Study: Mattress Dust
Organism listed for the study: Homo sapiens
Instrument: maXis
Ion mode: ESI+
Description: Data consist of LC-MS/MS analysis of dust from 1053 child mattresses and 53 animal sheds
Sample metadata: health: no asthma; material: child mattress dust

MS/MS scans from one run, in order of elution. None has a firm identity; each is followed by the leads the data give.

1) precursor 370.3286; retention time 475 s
1) 281.2444(100) C18H33O2+ (loss of C4H11NO)
2) 282.2481(26)
3) 370.3324(11) C22H44NO3+ precursor
4) 107.0867(3)
ID: Ion C22H44NO3+, likely [M]+ of C22H44NO3; structure open.
Chance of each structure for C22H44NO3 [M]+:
- CCCCCCC=CCCCCCCCC(=O)OCC[N+](C)(C)CCO (in silico) (0.19)
- not listed (0.81)

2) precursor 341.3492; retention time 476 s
1) 296.2925(100) C19H38NO+ (loss of C2H7N)
2) 297.2954(21)
3) 341.3476(11)
4) 109.1018(5) C8H13+
5) 255.2287(5)
6) 298.2972(5)
ID: [M+H]+ of C21H44N2O; probably N-[3-(dimethylamino)propyl]hexadecanamide, CCCCCCCCCCCCCCCC(=O)NCCCN(C)C or a near isomer. Class: Fatty Acyls.
Chance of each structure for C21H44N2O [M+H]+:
- N-[3-(dimethylamino)propyl]hexadecanamide, CCCCCCCCCCCCCCCC(=O)NCCCN(C)C (0.71)
- not listed (0.29)

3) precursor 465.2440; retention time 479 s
1) 385.2913(100) C20H42NaO5+ (loss of SO3)
2) 386.2911(31)
3) 419.1779(10)
4) 387.2965(8)
5) 383.1526(6)
6) 465.2375(6)
7) 462.1812(5)
ID: Tentatively CCCCCCCCCCCCOCCOCCOCCOCCOS(=O)(=O)O or a related isomer (C20H42O8S, [M+Na]+).
Chance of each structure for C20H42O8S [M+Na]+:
- CCCCCCCCCCCCOCCOCCOCCOCCOS(=O)(=O)O (0.65)
- not listed (0.35)

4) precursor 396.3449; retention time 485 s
1) 307.2603(100) C20H35O2+ (loss of C4H11NO)
2) 396.3441(23) C24H46NO3+ precursor
3) 308.2635(22)
4) 95.0871(7) C7H11+
5) 109.1025(5) C8H13+
6) 121.1005(5) C9H13+
7) 123.1163(4)
ID: Tentative composition C24H46NO3+.
Chance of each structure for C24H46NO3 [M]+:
- CCCCCC=CCC=CCCCCCCCC(=O)OCC[N+](C)(C)CCO (in silico) (0.16)
- not listed (0.84)

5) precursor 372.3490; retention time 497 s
1) 283.2640(100) C18H35O2+ (loss of C4H11NO)
2) 284.2654(59)
3) 372.3458(19) C22H46NO3+ precursor
4) 283.8148(6)
5) 285.2670(4)
ID: Tentatively 2-hexadecanoyloxyethyl-(2-hydroxyethyl)-dimethylazanium, CCCCCCCCCCCCCCCC(=O)OCC[N+](C)(C)CCO or a related isomer (C22H46NO3, [M]+).
Chance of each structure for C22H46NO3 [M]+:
- 2-hexadecanoyloxyethyl-(2-hydroxyethyl)-dimethylazanium, CCCCCCCCCCCCCCCC(=O)OCC[N+](C)(C)CCO (0.63)
- not listed (0.37)

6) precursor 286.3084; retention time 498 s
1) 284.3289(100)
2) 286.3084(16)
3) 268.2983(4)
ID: Ion formula C18H40NO+; adduct and structure open. A better scan would help confirm this. Some main peaks are unassigned, so the spectrum may be mixed.

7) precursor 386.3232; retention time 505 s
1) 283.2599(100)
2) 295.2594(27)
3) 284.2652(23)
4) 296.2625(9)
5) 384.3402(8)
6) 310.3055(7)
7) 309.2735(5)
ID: Precursor loses C3H9NO2 to 295.2594. Ranked ion formulas (unconfirmed): C22H44NO4+, score 0.14.

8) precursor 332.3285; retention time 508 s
1) 332.3273(100) C23H42N+ precursor
2) 240.2658(96) C16H34N+ (loss of C7H8)
3) 91.0554(25) C7H7+
4) 241.2707(19)
5) 92.0577(3)
ID: Tentatively dodecyl-[(4-ethylphenyl)methyl]-dimethylazanium, CCCCCCCCCCCC[N+](C)(C)Cc1ccc(CC)cc1 or a related isomer (C23H42N, [M]+). A better scan would help confirm this.
Chance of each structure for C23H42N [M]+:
- dodecyl-[(4-ethylphenyl)methyl]-dimethylazanium, CCCCCCCCCCCC[N+](C)(C)Cc1ccc(CC)cc1 (0.53)
- not listed (0.47)

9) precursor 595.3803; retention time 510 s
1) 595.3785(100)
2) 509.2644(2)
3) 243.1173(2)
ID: Ion formula C33H55O9+; adduct and structure open. A better scan would help confirm this.

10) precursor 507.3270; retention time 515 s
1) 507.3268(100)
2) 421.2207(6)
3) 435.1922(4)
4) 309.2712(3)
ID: Tentative composition C29H47O7+. A better scan would help confirm this.

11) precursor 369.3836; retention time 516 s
1) 324.3255(100) C21H42NO+ (loss of C2H7N)
2) 325.3275(22)
3) 369.3823(22) C23H49N2O+ precursor
ID: [M+H]+ of C23H48N2O; probably Stearamidopropyl dimethylamine, CCCCCCCCCCCCCCCCCC(=O)NCCCN(C)C or a near isomer. Class: Fatty Acyls.
Chance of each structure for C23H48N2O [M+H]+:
- Stearamidopropyl dimethylamine, CCCCCCCCCCCCCCCCCC(=O)NCCCN(C)C (0.80)
- not listed (0.20)

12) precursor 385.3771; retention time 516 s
1) 324.3244(100) C21H42NO+ (loss of C2H7NO)
2) 325.3270(22)
3) 297.2763(22) C19H37O2+ (loss of C4H12N2)
4) 298.2791(4)
ID: Ion C23H49N2O2+, likely [M+H]+ of C23H48N2O2; structure open.
Chance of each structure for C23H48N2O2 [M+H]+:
- N,N-dimethyl-3-(octadecanoylamino)propan-1-amine oxide, CCCCCCCCCCCCCCCCCC(=O)NCCC[N+](C)(C)[O-] (0.49)
- not listed (0.51)

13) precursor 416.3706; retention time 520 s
1) 283.2596(100) C18H35O2+
2) 284.2622(16)
3) 416.3687(9) C24H50NO4+ precursor
4) 285.2653(7)
5) 297.2760(5) C19H37O2+
6) 310.3080(3)
ID: Ion formula C24H50NO4+; adduct and structure open. A better scan would help confirm this.

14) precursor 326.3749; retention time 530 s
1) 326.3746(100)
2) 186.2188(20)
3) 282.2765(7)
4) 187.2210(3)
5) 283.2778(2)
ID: Ion formula C22H48N+; adduct and structure open. A better scan would help confirm this.

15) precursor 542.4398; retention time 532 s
1) 283.2607(100) C18H35O2+
2) 215.1261(92) C11H19O4+
3) 542.4379(29) C31H60NO6+ precursor
4) 284.2632(19)
5) 216.1284(14)
6) 285.2654(3)
ID: Tentative composition C31H60NO6+.
Chance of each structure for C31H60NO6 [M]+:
- CCCCCCCCCCCCCCCC(=O)OCC[N+](C)(C)CCOC(=O)CCCCCCCC(=O)O (in silico) (0.15)
- not listed (0.85)

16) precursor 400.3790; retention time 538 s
1) 311.2948(100) C20H39O2+ (loss of C4H11NO)
2) 312.2964(42)
3) 400.3774(20) C24H50NO3+ precursor
4) 313.2986(5)
5) 311.8721(3)
ID: Tentatively 2-hydroxyethyl-dimethyl-(2-octadecanoyloxyethyl)azanium, CCCCCCCCCCCCCCCCCC(=O)OCC[N+](C)(C)CCO or a related isomer (C24H50NO3, [M]+).
Chance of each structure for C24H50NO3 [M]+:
- 2-hydroxyethyl-dimethyl-(2-octadecanoyloxyethyl)azanium, CCCCCCCCCCCCCCCCCC(=O)OCC[N+](C)(C)CCO (0.59)
- not listed (0.41)

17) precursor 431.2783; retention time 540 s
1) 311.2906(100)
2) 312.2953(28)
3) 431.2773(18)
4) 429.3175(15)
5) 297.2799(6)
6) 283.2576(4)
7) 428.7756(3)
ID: Tentative composition C26H39O5+. A better scan would help confirm this. Some main peaks are unassigned, so the spectrum may be mixed.

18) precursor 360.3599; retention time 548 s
1) 268.2968(100) C18H38N+ (loss of C7H8)
2) 360.3592(79) C25H46N+ precursor
3) 269.2980(21)
4) 91.0567(13)
5) 340.3573(10)
6) 310.3405(6)
7) 92.0599(5)
ID: Tentatively Cetalkonium, CCCCCCCCCCCCCCCC[N+](C)(C)Cc1ccccc1 or a related isomer (C25H46N, [M]+). Class: Benzene and substituted derivatives. A better scan would help confirm this.
Chance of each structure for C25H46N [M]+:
- Cetalkonium, CCCCCCCCCCCCCCCC[N+](C)(C)Cc1ccccc1 (0.57)
- benzyl-diethyl-tetradecylazanium, CCCCCCCCCCCCCC[N+](CC)(CC)Cc1ccccc1 (0.04)
- benzyl-ethyl-methyl-pentadecylazanium, CCCCCCCCCCCCCCC[N+](C)(CC)Cc1ccccc1 (0.03)
- benzyl(trihexyl)azanium, CCCCCC[N+](CCCCCC)(CCCCCC)Cc1ccccc1 (0.03)
- not listed (0.33)

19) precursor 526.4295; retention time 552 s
1) 133.0851(100)
2) 177.1105(62)
3) 327.1996(42) C14H31O8+
4) 509.4016(24) C27H57O8+ (loss of NH3)
5) 221.1353(21)
6) 311.2902(17)
7) 183.2078(16)
8) 271.2585(13)
9) 283.1718(12)
10) 283.2590(12)
11) 173.0803(12) C8H13O4+
12) 178.1138(11)
13) 134.0902(10)
14) 199.1266(9)
15) 315.2859(9)
16) 227.2340(9)
17) 272.2617(7)
18) 526.4351(7) C27H60NO8+ precursor
ID: Ion C27H60NO8+, likely [M+NH4]+ of C27H56O8; structure open. Class: Organooxygen compounds. A better scan would help confirm this.
Chance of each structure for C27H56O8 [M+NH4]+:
- CCCCCCCCCCCCCOCCOCCOCCOCCOCCOCCOCCO (0.13)
- CC(C)CCCCCCCCCCOCCOCCOCCOCCOCCOCCOCCO (0.11)
- not listed (0.76)

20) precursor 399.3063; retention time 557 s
1) 399.3064(100) C21H44NaO5+ precursor
2) 311.2923(99) C20H39O2+ (loss of CH5NaO3)
3) 312.2949(18)
ID: Tentatively 2-[2-[2-(2-tridecan-7-yloxyethoxy)ethoxy]ethoxy]ethanol, CCCCCCC(CCCCCC)OCCOCCOCCOCCO or a related isomer (C21H44O5, [M+Na]+). Class: Organooxygen compounds. Another ion of the same compound would help confirm this.

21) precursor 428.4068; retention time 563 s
1) 339.3224(100) C22H43O2+ (loss of C4H11NO)
2) 340.3264(28)
3) 428.4067(19) C26H54NO3+ precursor
4) 337.3069(15)
5) 338.3080(9)
6) 311.2928(5) C20H39O2+
7) 426.3889(5)
ID: Ion C26H54NO3+, likely [M]+ of C26H54NO3; structure open.
Chance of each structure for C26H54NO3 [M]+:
- CCCCCCCCCCCCCCCCCCCC(=O)OCC[N+](C)(C)CCO (in silico) (0.17)
- not listed (0.83)

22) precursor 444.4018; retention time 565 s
1) 311.2908(100) C20H39O2+
2) 312.2942(25)
3) 444.4003(14) C26H54NO4+ precursor
4) 313.2994(4)
ID: Tentative composition C26H54NO4+.
Chance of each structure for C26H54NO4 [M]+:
- CCCCCCCCCCCCCCCCCC(=O)OCC[N+](C)(C)CCOCCO (in silico) (0.11)
- not listed (0.89)

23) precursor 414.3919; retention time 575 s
1) 325.3070(100) C21H41O2+ (loss of C4H11NO)
2) 326.3116(24)
3) 414.3922(18) C25H52NO3+ precursor
4) 311.2939(6) C20H39O2+
5) 327.3197(5)
ID: Ion C25H52NO3+, likely [M]+ of C25H52NO3; structure open.
Chance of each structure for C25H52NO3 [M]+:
- CCCCCCCCCCCCCCCCCC(=O)OCCC[N+](C)(C)CCO (in silico) (0.11)
- not listed (0.89)

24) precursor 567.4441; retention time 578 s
1) 311.2916(100) C20H39O2+
2) 215.1260(66) C11H19O4+
3) 312.2951(11)
4) 216.1285(5)
5) 125.0945(4)
ID: Tentative composition C30H63O9+. A better scan would help confirm this.
Chance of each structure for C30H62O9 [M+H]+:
- CCCCCCCCCCCCCCOCCOCCOCCOCCOCCOCCOCCOCCO (0.22)
- not listed (0.78)

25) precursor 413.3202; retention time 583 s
1) 413.3197(100) C22H46NaO5+ precursor
2) 311.2906(23) C20H39O2+
3) 325.3044(14)
4) 326.3141(8)
5) 312.2950(6)
6) 190.1268(5)
7) 232.0729(5)
ID: Tentatively 2-[2-[2-(2-tetradecoxyethoxy)ethoxy]ethoxy]ethanol, CCCCCCCCCCCCCCOCCOCCOCCOCCO or a related isomer (C22H46O5, [M+Na]+). Class: Organooxygen compounds. Another ion of the same compound would help confirm this.
